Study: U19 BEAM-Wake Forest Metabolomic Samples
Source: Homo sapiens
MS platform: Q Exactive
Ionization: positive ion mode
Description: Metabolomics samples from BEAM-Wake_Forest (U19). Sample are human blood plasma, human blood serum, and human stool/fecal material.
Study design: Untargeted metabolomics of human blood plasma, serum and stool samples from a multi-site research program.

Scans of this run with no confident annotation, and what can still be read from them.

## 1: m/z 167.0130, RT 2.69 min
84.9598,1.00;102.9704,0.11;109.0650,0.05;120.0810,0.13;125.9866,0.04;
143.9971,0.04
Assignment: Likely calcium adduct ion: CaC5H7N2O2+.

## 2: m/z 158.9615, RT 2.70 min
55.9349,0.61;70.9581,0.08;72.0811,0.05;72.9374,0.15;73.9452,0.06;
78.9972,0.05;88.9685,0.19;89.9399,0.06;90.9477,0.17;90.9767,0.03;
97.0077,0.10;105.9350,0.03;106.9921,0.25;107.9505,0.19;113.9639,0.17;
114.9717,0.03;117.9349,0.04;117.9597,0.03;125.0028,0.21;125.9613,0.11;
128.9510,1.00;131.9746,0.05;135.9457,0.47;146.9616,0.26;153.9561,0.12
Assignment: Likely inorganic or metal-containing ion.

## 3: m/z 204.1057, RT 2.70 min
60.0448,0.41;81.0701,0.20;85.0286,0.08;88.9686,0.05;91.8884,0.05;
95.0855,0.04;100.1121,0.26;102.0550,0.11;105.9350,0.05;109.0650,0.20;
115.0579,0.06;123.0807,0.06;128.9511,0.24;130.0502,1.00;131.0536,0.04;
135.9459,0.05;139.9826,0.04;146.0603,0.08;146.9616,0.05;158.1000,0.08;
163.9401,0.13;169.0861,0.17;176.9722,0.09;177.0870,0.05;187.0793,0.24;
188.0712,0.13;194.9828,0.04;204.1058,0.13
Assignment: Composition C9H18NO2S+; not identified further. A better scan would help confirm this. Some main peaks are unassigned, so the spectrum may be mixed.

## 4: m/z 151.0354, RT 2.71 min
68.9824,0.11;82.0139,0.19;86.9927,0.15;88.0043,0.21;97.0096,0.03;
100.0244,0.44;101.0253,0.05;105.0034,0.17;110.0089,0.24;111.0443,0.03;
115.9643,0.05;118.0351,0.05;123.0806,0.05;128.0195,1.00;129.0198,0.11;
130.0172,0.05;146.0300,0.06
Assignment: Likely magnesium adduct ion: MgC5H7N2O2+.

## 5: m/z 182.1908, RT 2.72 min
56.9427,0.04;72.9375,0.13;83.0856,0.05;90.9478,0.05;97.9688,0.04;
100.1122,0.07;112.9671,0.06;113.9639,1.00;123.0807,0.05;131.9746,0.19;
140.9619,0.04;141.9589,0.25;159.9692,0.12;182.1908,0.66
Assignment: Composition C12H24N+; not identified further. Some main peaks are unassigned, so the spectrum may be mixed.

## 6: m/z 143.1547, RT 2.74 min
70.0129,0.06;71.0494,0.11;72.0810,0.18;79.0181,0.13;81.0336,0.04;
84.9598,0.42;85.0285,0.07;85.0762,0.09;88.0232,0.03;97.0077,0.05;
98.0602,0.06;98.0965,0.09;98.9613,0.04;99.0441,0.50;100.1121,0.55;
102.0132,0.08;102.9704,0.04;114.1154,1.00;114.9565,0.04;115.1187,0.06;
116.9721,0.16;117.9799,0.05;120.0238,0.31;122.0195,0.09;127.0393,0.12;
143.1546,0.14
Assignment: C8H19N2+; most likely C8H18N2 as [M+H]+. No structure assigned.

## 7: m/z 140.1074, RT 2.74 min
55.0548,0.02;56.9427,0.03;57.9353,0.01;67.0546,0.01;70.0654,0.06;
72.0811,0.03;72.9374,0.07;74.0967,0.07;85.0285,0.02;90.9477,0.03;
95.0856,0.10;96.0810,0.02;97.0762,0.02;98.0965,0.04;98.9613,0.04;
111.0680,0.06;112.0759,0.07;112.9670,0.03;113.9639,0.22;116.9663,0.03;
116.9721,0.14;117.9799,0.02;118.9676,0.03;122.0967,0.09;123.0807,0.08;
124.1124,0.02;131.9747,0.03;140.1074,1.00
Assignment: Tentative composition C8H14NO+.

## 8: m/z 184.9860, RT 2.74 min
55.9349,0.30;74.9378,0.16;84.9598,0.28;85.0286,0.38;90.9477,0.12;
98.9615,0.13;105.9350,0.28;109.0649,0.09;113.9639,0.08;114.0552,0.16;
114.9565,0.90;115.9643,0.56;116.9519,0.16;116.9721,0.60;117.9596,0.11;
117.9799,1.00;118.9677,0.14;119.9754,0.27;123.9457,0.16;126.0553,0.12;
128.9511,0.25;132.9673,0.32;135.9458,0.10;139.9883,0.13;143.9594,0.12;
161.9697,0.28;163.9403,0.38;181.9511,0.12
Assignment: Likely inorganic or metal-containing ion.

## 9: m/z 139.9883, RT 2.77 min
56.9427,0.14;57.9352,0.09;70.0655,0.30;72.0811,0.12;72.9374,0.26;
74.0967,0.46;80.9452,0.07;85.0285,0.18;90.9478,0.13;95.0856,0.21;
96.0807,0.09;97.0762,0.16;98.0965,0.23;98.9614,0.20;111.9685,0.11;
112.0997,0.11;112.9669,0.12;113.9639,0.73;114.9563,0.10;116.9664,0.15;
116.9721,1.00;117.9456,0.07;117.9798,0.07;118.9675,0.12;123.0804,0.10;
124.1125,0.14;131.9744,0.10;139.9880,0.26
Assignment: Likely inorganic or metal-containing ion.

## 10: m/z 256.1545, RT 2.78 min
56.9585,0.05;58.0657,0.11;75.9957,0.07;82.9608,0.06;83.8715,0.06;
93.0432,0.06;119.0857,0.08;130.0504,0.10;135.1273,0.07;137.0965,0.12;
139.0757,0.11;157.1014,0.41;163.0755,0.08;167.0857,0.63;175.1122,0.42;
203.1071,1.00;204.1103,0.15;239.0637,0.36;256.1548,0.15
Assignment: C13H22NO4+; most likely C13H18O4 as [M+NH4]+. No structure assigned. A better scan would help confirm this.
Assigned peaks: m/z 119.0857 C9H11+ | m/z 137.0965 C9H13O+ | m/z 139.0757 C8H11O2+ | m/z 157.1014 C12H13+ loss of CH9NO4 | m/z 163.0755 C10H11O2+ loss of C3H11NO2 | m/z 167.0857 C13H11+ loss of H11NO4 | m/z 175.1122 C12H15O+ loss of CH7NO3 | m/z 203.1071 C13H15O2+ loss of 2 H2O + NH3 | m/z 256.1548 precursor

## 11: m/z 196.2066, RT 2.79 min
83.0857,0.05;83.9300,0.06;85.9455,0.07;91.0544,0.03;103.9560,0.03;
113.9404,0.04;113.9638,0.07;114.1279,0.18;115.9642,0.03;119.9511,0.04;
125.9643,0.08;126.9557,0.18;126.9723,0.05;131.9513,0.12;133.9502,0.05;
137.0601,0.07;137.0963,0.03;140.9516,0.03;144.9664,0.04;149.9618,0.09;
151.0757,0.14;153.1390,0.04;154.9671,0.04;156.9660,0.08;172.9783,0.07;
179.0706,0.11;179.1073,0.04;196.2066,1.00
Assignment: Tentative composition C13H26N+. A better scan would help confirm this.

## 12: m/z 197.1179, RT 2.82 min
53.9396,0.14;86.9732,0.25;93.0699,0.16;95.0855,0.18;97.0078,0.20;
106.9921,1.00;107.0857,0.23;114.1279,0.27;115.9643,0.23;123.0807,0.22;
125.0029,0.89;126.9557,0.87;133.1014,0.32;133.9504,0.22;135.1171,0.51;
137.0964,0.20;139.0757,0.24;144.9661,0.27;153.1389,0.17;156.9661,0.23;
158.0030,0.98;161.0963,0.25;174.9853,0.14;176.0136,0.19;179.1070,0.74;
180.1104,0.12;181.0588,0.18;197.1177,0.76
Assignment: Tentative composition C11H17O3+. Some main peaks are unassigned, so the spectrum may be mixed.

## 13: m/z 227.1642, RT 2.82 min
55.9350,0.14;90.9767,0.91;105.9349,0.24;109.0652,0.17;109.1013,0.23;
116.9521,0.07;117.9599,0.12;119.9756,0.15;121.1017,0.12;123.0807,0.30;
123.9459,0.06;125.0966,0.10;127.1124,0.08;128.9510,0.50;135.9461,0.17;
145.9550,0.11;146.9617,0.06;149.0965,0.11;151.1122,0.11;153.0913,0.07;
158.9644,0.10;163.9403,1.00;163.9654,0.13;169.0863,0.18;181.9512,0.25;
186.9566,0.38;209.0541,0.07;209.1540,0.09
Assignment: Tentative composition C13H23O3+. Some main peaks are unassigned, so the spectrum may be mixed.

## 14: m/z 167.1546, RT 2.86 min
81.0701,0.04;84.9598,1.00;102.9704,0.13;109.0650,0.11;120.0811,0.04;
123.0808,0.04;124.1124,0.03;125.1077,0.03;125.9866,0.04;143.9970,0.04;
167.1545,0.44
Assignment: Tentative composition C10H19N2+. The call may need more than this one scan. Some main peaks are unassigned, so the spectrum may be mixed.

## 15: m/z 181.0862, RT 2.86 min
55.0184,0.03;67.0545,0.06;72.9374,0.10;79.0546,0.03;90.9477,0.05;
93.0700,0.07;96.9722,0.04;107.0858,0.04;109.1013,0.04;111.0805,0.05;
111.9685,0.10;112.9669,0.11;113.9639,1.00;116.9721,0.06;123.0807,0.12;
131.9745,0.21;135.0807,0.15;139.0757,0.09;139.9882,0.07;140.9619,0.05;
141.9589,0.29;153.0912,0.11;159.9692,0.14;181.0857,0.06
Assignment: Tentative composition C10H13O3+. Some main peaks are unassigned, so the spectrum may be mixed.
